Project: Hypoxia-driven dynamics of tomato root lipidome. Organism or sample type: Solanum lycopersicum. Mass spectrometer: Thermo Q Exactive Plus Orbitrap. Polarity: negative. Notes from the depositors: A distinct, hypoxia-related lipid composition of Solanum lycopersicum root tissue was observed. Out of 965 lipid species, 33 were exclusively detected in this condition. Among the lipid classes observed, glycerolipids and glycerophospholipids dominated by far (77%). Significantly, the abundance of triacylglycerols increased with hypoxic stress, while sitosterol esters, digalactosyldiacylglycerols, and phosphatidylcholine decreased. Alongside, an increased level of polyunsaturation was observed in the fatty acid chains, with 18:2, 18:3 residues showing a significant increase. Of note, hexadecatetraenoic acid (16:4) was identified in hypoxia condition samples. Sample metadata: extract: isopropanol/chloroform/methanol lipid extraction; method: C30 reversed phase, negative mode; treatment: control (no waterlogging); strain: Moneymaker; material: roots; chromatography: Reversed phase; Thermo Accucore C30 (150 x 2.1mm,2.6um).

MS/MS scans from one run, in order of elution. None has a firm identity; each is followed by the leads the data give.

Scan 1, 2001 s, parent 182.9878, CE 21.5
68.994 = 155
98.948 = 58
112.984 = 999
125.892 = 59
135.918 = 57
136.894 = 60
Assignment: Reads as inorganic or metal-containing ion. Estimated probability 0.80.

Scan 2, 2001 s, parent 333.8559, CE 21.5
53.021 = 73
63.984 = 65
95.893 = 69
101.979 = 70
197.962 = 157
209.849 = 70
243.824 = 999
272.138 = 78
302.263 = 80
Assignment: Reads as inorganic or metal-containing ion. Estimated probability 0.80.

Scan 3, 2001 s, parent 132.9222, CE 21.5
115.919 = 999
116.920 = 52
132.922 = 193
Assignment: Reads as inorganic or metal-containing ion. This scan alone may not settle the call. Estimated probability 0.78.

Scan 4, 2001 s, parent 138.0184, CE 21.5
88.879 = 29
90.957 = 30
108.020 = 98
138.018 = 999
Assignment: Reads as inorganic or metal-containing ion. This scan alone may not settle the call. Estimated probability 0.78.

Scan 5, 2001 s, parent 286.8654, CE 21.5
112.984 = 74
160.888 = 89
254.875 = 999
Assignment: Reads as inorganic or metal-containing ion. This scan alone may not settle the call. Estimated probability 0.78.

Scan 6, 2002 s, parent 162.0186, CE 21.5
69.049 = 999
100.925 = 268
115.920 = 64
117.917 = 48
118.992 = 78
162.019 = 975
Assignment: Reads as inorganic or metal-containing ion. This scan alone may not settle the call. Estimated probability 0.78.

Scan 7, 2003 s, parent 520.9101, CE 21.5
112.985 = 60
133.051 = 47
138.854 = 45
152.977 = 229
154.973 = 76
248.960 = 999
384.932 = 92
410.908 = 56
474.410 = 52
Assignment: Reads as inorganic or metal-containing ion. Estimated probability 0.80.

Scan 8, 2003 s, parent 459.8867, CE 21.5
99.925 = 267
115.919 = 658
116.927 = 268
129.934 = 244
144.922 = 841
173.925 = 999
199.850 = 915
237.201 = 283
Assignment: Reads as inorganic or metal-containing ion. Estimated probability 0.80.

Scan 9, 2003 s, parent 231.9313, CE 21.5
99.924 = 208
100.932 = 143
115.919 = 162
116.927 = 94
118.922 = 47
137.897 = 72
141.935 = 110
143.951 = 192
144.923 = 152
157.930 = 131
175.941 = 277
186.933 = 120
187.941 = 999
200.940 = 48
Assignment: Reads as inorganic or metal-containing ion. Estimated probability 0.80.

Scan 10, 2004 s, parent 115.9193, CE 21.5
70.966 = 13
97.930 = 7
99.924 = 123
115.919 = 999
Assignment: Reads as inorganic or metal-containing ion. This scan alone may not settle the call. Estimated probability 0.78.

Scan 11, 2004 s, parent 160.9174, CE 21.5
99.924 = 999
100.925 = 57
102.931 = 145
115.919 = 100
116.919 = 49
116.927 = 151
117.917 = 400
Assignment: Reads as inorganic or metal-containing ion. Estimated probability 0.80. The spectrum may be mixed.

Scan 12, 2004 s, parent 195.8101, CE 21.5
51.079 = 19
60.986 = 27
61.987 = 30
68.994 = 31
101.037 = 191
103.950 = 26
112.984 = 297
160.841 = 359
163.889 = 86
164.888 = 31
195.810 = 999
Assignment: Reads as inorganic or metal-containing ion. Estimated probability 0.80.

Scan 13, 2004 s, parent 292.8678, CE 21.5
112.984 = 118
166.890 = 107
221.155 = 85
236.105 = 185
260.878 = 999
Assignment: Reads as inorganic or metal-containing ion. Estimated probability 0.80.

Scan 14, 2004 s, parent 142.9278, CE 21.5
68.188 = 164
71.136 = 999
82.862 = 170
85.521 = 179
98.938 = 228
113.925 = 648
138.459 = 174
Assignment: Reads as inorganic or metal-containing ion. This scan alone may not settle the call. Estimated probability 0.78.

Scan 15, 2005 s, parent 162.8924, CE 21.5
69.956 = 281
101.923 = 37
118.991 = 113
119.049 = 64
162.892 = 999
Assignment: Reads as inorganic or metal-containing ion. This scan alone may not settle the call. Estimated probability 0.78.
